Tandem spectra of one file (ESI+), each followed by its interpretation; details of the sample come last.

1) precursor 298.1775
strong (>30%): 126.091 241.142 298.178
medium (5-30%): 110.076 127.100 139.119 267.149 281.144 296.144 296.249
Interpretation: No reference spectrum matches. No confident formula. Eluted at 228 s.

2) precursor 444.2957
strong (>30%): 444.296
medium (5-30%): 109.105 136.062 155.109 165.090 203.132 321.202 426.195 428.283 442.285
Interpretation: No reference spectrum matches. No confident formula. Eluted at 229 s.

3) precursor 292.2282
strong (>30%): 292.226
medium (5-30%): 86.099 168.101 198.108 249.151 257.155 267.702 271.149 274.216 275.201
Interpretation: Tentative composition C18H30NO2+. Eluted at 230 s.

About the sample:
Source: Mus musculus
MS platform: maXis
Study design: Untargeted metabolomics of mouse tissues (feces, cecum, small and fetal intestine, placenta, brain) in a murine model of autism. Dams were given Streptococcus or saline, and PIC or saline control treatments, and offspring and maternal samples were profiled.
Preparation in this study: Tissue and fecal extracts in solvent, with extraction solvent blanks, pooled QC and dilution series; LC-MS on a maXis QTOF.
Sample metadata: material: cecum; treatment: Streptococcus with PIC
Dataset: CalTech murine model autism study
Tags: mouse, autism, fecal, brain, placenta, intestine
